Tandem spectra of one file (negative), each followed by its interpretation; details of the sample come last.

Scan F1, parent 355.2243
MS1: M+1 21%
high, above 30% of base peak:
59.9335 187.1100 [C8H15N2O3-] 243.1726 [C12H23N2O3-] 259.1673 [C12H23N2O4- (C6H8O lost)]
Identity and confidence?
Ion C18H31N2O5-, likely [M-H]- of C18H32N2O5; structure open. A better scan would help confirm this. Confidence 0.91. Observed at 239 s. Energy setting: 30.

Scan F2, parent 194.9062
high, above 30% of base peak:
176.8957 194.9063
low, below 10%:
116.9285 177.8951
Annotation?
Reads as inorganic or metal-containing ion. Confidence 0.80. Observed at 239 s. Energy setting: 30.

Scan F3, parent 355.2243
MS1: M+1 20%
high, above 30% of base peak:
259.1670 [C12H23N2O4- (C6H8O lost)] 283.1686 355.2247 [C18H31N2O5- precursor]
mid, 10-30%:
125.0420 239.1778 [C13H23N2O2-] 240.1821
Annotation?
Tentative composition C18H31N2O5-. Confidence 0.52. Observed at 240 s. Energy setting: 30.
Possible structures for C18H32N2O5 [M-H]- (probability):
  CCOC(=O)C1OC1C(=O)NC(CC(C)CC)C(=O)NCCC(C)C: 0.11
  other: 0.89

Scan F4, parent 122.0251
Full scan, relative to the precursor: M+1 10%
high, above 30% of base peak:
122.0250 [C6H4NO2- precursor]
mid, 10-30%:
67.8919 94.0300 [C5H4NO- (CO lost)]
Identity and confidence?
The ion is C6H4NO2-. A better scan would help confirm this. Confidence 0.93. Observed at 240 s. Energy setting: 30.
Possible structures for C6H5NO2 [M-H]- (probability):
  5-iminocyclohex-3-ene-1,2-dione, N=C1C=CC(=O)C(=O)C1: 0.09
  5-hydroxypyridine-2-carbaldehyde, O=Cc1ccc(O)cn1: 0.04
  other: 0.87

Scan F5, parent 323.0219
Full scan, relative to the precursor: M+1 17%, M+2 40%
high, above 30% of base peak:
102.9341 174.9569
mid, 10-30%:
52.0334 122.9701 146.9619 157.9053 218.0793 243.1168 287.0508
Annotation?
Reads as inorganic or metal-containing ion. Confidence 0.80. Observed at 240 s. Energy setting: 30.

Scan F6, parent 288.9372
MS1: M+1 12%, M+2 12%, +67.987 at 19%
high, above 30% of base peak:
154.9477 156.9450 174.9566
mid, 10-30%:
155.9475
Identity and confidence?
Reads as inorganic or metal-containing ion. Confidence 0.80. Observed at 240 s. Energy setting: 30.

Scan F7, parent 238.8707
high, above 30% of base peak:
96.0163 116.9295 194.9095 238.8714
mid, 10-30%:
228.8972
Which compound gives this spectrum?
Reads as inorganic or metal-containing ion. Confidence 0.65. The spectrum may be mixed. Observed at 240 s. Energy setting: 30.

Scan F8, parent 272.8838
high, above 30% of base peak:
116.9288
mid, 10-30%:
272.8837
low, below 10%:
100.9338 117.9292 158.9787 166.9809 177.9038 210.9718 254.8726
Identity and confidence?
Reads as inorganic or metal-containing ion. Confidence 0.80. Observed at 240 s. Energy setting: 30.

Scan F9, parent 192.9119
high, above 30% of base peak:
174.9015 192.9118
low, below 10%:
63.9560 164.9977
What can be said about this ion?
Reads as inorganic or metal-containing ion. A better scan would help confirm this. Confidence 0.78. Observed at 241 s. Energy setting: 30.

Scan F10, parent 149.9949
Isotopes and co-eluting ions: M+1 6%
high, above 30% of base peak:
41.9987 106.0049 [C4N3O- (CO2 lost)] 149.9947 [C5N3O3- precursor]
mid, 10-30%:
103.9317 121.9999 [C4N3O2- (CO lost)]
low, below 10%:
109.0050
Best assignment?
Ion C5N3O3-, likely [M-H]- of C5HN3O3; structure open. Confidence 0.82. Observed at 241 s. Energy setting: 30.
Possible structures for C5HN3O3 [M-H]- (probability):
  [1,3]oxazolo[5,4-d]pyrimidine-2,5-dione, O=C1N=CC2=NC(=O)OC2=N1: 0.16
  pyrrolo[3,4-d]imidazole-2,4,6-trione, O=c1nc2c(=O)[nH]c(=O)c-2n1: 0.06
  other: 0.78

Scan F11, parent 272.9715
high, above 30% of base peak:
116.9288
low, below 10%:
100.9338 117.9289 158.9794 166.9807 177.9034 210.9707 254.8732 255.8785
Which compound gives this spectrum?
Reads as inorganic or metal-containing ion. Confidence 0.80. The spectrum may be mixed. Observed at 241 s. Energy setting: 30.

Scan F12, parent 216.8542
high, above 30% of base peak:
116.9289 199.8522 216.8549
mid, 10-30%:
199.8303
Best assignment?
Reads as inorganic or metal-containing ion. Confidence 0.80. Observed at 241 s. Energy setting: 30.

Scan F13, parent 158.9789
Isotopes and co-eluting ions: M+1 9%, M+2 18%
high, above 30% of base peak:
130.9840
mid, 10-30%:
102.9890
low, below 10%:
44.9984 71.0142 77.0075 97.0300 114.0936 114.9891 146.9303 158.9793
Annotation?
Likely magnesium adduct ion: MgC3H3O6-. Confidence 0.86. Observed at 242 s. Energy setting: 30.

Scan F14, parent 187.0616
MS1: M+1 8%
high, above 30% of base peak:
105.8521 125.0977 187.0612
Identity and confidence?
Tentative composition C8H11O5-. A better scan would help confirm this. Some main peaks are unassigned, so the spectrum may be mixed. Observed at 242 s. Energy setting: 30.

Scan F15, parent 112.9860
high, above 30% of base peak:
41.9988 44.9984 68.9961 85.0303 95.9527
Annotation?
Tentatively Trifluoroacetic acid, O=C(O)C(F)(F)F (C2HF3O2, [M-H]-). Some main peaks are unassigned, so the spectrum may be mixed. Observed at 242 s. Energy setting: 30.

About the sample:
Source: Thermus thermophilus
Instrument: Thermo Orbitrap Exploris 120
Treatment: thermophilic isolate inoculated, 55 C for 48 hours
Group: thermophile
Material: sterilized milk culture
Strain: isolate AR1
Method: negative ion mode
This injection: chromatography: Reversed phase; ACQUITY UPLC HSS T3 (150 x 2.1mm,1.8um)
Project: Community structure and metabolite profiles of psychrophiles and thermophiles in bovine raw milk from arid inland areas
